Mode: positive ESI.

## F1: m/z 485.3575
**Vs (over 70%)** 102.092 [C5H12NO+]	485.358 [precursor]
**M (10 to 30%)** 123.118 [C9H15+]	302.201
**W (up to 10%)** 84.082 [C5H10N+ tetrahydropyridinium (piperidine type)]	103.096	128.108 [C7H14NO+]	184.172 [C11H22NO+ (*C1CC(C)(C)N(CCO)C(C)(C)C1)]	286.938
ID: [M+H]+ of C26H48N2O6, probably CC1(C)CC(OC(=O)CCC(=O)OC2CC(C)(C)N(CCO)C(C)(C)C2)CC(C)(C)N1CCO. (p = 0.72). Retention time: 1.6 min.
Candidates for C26H48N2O6 [M+H]+, with the chance of each: CC1(C)CC(OC(=O)CCC(=O)OC2CC(C)(C)N(CCO)C(C)(C)C2)CC(C)(C)N1CCO (72%) | CCON1C(C)(C)CC(OC(=O)CCC(=O)OC2CC(C)(C)N(OCC)C(C)(C)C2)CC1(C)C (4%) | something else (24%)

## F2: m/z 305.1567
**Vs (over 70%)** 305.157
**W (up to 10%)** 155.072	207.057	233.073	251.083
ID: Best ion formula, uncertain: C12H26NaO7+. This scan alone may not settle the call. Retention time: 1.6 min.

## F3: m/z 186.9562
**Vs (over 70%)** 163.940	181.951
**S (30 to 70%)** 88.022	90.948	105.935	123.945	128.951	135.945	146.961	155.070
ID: Likely inorganic or metal-containing ion. (p = 0.80). Retention time: 1.6 min.

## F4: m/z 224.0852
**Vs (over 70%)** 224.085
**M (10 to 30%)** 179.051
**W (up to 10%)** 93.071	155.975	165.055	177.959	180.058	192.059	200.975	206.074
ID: Probably not a sample metabolite as such: calcium adduct ion, CaC8H21O2Cl+. (p = 0.52). Retention time: 1.6 min.

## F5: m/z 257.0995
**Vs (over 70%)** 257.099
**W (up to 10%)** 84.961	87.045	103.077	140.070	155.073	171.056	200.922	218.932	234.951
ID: Best ion formula, uncertain: C10H18NaO6+. This ion alone may not settle the call. Retention time: 1.6 min.

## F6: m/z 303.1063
**Vs (over 70%)** 303.105 [precursor]
**W (up to 10%)** 99.046 [C5H7O2+]	155.072	187.059	201.074	214.060	226.895	231.088 [C10H15O6+]	243.087	259.082
ID: Ion C11H20NaO8+, likely [M+Na]+ of C11H20O8; structure open. This scan alone may not settle the call. (p = 0.82). Retention time: 1.7 min.

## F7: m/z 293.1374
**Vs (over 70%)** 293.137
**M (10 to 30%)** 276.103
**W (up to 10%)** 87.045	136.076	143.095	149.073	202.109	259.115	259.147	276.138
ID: Best ion formula, uncertain: C15H18N4NaO+. This ion alone may not settle the call. Retention time: 1.7 min.

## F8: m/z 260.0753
**Vs (over 70%)** 155.070
**S (30 to 70%)** 260.075 [precursor]
**M (10 to 30%)** 83.050 [C5H7O+]	111.044 [C6H7O2+]	173.081	174.066 [C9H8N3O+]	200.043 [C8H7N3NaO2+]	217.073	243.048 [C9H8N4NaO3+]	244.072
ID: Ion C9H11N5NaO3+, likely [M+Na]+ of C9H11N5O3; structure open. This scan alone may not settle the call. (p = 0.71). Retention time: 1.7 min.

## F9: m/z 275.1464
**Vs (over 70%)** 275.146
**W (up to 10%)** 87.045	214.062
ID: The ion is C11H24NaO6+. This ion alone may not settle the call. Retention time: 1.7 min.

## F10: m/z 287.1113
**Vs (over 70%)** 287.111 [precursor]
**S (30 to 70%)** 200.043 [C8H7N3NaO2+]
**W (up to 10%)** 84.961	90.978 [C3NaO2+]	158.120	192.180	237.911	263.907	264.879	264.909
ID: Ion C12H16N4NaO3+, likely [M+Na]+ of C12H16N4O3; structure open. This ion alone may not settle the call. (p = 0.78). Retention time: 1.7 min.

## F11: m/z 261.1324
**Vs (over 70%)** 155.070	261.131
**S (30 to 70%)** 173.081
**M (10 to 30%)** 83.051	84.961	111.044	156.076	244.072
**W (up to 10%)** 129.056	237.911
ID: Probably not a sample metabolite as such: magnesium adduct ion, MgC12H19N3O2+. (p = 0.65). Retention time: 1.7 min.

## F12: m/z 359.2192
**Vs (over 70%)** 123.092 [C7H11N2+]
**M (10 to 30%)** 149.071 [C8H9N2O+]	166.097 [C8H12N3O+]	167.120	314.161 [C16H20N5O2+]
**W (up to 10%)** 89.061	124.096	133.087	219.116	271.160
ID: Best ion formula, uncertain: C18H27N6O2+. (p = 0.65). Retention time: 1.7 min.

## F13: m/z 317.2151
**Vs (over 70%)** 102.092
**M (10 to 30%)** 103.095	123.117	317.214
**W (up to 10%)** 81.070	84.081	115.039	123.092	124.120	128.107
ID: Ion C16H30NO5+, likely [M+H]+ of C16H29NO5; structure open. What was isolated is the M+1 isotope of that ion. (p = 0.84). Retention time: 1.7 min.

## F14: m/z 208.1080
**Vs (over 70%)** 149.073 [C8H9N2O+]
**M (10 to 30%)** 89.060	103.076 [C5H11O2+]	149.061 [C9H9O2+]	165.066 [C8H9N2O2+]	184.972	192.076 [C9H10N3O2+]	203.938
**W (up to 10%)** 150.074	165.104 [C9H13N2O+]
ID: Ion C10H14N3O2+, likely [M+H]+ of C10H13N3O2; structure open. (p = 0.71). Retention time: 1.7 min.

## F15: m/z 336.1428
**Vs (over 70%)** 336.143 [precursor]
**M (10 to 30%)** 214.058 [C9H9N3NaO2+]
**W (up to 10%)** 145.075	188.082	215.062	291.116	293.142	319.116 [C16H16N4NaO2+]	320.124
ID: Ion C16H19N5NaO2+, likely [M+Na]+ of C16H19N5O2; structure open. (p = 0.87). Retention time: 1.7 min.

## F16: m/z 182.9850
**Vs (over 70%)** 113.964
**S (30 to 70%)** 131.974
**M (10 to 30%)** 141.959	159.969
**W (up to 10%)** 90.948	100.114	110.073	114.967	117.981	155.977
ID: Likely inorganic or metal-containing ion. (p = 0.80). Retention time: 1.7 min.

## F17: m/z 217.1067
**Vs (over 70%)** 155.070	217.110 [precursor]
**S (30 to 70%)** 111.044 [C6H7O2+]	173.081 [C8H13O4+]
**M (10 to 30%)** 83.050 [C5H7O+]	129.055 [C6H9O3+]	156.074	194.943
**W (up to 10%)** 101.060 [C5H9O2+]	199.099 [C10H15O4+]
ID: Best ion formula, uncertain: C10H17O5+. (p = 0.86). Retention time: 1.7 min.

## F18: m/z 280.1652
**Vs (over 70%)** 88.076 [C4H10NO+]	193.097 [C10H13N2O2+]
**M (10 to 30%)** 175.089 [C10H11N2O+]	194.101	219.076	237.087	280.165 [precursor]
**W (up to 10%)** 89.060	107.071 [C4H11O3+]	175.053
ID: Best ion formula, uncertain: C14H22N3O3+. (p = 0.52). Retention time: 1.7 min.

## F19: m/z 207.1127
**Vs (over 70%)** 149.073 [C8H9N2O+]	203.941	207.113 [precursor]
**S (30 to 70%)** 123.092 [C7H11N2+]	149.061 [C9H9O2+]	165.066 [C8H9N2O2+]	165.104 [C9H13N2O+]	184.969	189.102 [C11H13N2O+]	192.077
ID: Ion C11H15N2O2+, likely [M+H]+ of C11H14N2O2; structure open. (p = 0.94). Retention time: 1.8 min.

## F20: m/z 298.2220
**Vs (over 70%)** 89.060 [C4H9O2+]	103.076 [C5H11O2+]	253.164 [C11H25O6+]
**S (30 to 70%)** 103.039 [C4H7O3+]	117.055 [C5H9O3+]	123.092	133.088	147.102 [C7H15O3+]	149.071
**M (10 to 30%)** 109.078
ID: Best ion formula, uncertain: C13H32NO6+. (p = 0.57). Retention time: 1.8 min.

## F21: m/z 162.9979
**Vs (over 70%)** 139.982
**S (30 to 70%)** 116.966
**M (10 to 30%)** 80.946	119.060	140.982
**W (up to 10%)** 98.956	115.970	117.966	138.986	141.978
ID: Likely inorganic or metal-containing ion. (p = 0.80). Retention time: 1.8 min.

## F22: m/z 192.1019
**Vs (over 70%)** 192.102 [precursor]
**M (10 to 30%)** 135.044 [C8H7O2+]
**W (up to 10%)** 107.960	133.066 [C9H9O+]	149.073	150.091 [C9H12NO+]	151.088	169.976	170.975	178.086 [C10H12NO2+]
ID: Best ion formula, uncertain: C11H14NO2+. This scan alone may not settle the call. (p = 0.89). Retention time: 1.8 min.

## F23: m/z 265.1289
**Vs (over 70%)** 88.076 [C4H10NO+]
**M (10 to 30%)** 178.061 [C8H8N3O2+]	203.085	220.108 [C11H14N3O2+]
**W (up to 10%)** 89.061	89.081	103.041 [C4H7O3+]	103.077 [C5H11O2+]	117.056 [C5H9O3+]	204.088
ID: Ion C12H17N4O3+, likely [M+H]+ of C12H16N4O3; structure open. (p = 0.86). Retention time: 1.8 min.
Candidates for C12H16N4O3 [M+H]+, with the chance of each: NC(=O)Nc1cccc(NC(=O)N2CCOCC2)c1 (in silico) (10%) | NC(=O)Nc1ccc(NC(=O)N2CCOCC2)cc1 (in silico) (3%) | something else (87%)

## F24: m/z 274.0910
**Vs (over 70%)** 274.091 [precursor]
**S (30 to 70%)** 188.079	214.058 [C9H9N3NaO2+]	231.085 [C9H12N4NaO2+]	257.064 [C10H10N4NaO3+]
**M (10 to 30%)** 163.028
**W (up to 10%)** 181.041	189.083	215.062	258.067
ID: Best ion formula, uncertain: C10H13N5NaO3+. (p = 0.59). Retention time: 1.9 min.

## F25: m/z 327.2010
**Vs (over 70%)** 89.060 [C4H9O2+ (*CCOCCO)]
**S (30 to 70%)** 133.086
**M (10 to 30%)** 177.112 [C8H17O4+ (*CCOCCOCCOCCO)]
**W (up to 10%)** 87.045 [C4H7O2+]	90.064	99.044 [C5H7O2+]	134.091	149.071	167.084	327.201 [precursor]
ID: [M+H]+ of C14H30O8, probably heptaethylene glycol, OCCOCCOCCOCCOCCOCCOCCO. (p = 0.70). Retention time: 1.9 min.
Candidates for C14H30O8 [M+H]+, with the chance of each: heptaethylene glycol, OCCOCCOCCOCCOCCOCCOCCO (70%) | something else (30%)

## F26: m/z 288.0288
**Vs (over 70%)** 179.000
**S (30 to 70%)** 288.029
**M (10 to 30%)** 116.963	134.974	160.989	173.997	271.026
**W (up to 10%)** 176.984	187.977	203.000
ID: Probably not a sample metabolite as such: iron adduct ion, FeC10H16O6+. (p = 0.79). Retention time: 1.9 min.

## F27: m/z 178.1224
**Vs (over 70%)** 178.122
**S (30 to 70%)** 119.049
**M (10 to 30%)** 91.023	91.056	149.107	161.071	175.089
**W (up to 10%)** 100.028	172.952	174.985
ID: The ion is C11H16NO+. This scan alone may not settle the call. Retention time: 1.9 min.

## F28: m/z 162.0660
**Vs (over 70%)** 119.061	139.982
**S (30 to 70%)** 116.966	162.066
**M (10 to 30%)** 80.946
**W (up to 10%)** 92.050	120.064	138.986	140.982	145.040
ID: Ion C8H8N3O+, likely [M+H]+ of C8H7N3O; structure open. Some main peaks are unassigned, so the spectrum may be mixed. Retention time: 1.9 min.

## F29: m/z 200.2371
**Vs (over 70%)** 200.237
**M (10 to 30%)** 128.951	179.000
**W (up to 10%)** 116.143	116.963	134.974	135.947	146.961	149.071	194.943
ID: Best ion formula, uncertain: C13H30N+. Retention time: 1.9 min.

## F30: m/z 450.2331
**Vs (over 70%)** 155.070	433.206 [C20H33O10+]
**M (10 to 30%)** 111.044 [C6H7O2+]	156.074	173.081 [C8H13O4+]	217.107 [C10H17O5+]	389.180 [C18H29O9+]	434.210
**W (up to 10%)** 83.050	433.150
ID: [M+NH4]+ of C20H32O10, probably 1,4,7,14,17,20-hexaoxacyclohexacosane-8,13,21,26-tetrone, O=C1CCCCC(=O)OCCOCCOC(=O)CCCCC(=O)OCCOCCO1. (p = 0.74). Retention time: 1.9 min.
Candidates for C20H32O10 [M+NH4]+, with the chance of each: 1,4,7,14,17,20-hexaoxacyclohexacosane-8,13,21,26-tetrone, O=C1CCCCC(=O)OCCOCCOC(=O)CCCCC(=O)OCCOCCO1 (74%) | something else (26%)

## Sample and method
Organism: Homo sapiens
Instrument: Q Exactive
Study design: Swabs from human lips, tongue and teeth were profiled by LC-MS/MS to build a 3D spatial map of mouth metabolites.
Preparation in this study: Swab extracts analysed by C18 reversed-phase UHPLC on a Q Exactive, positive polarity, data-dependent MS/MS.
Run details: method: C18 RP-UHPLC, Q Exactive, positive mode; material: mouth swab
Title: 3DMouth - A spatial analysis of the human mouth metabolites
Tags: Human, Swab, Mouth, Teeth
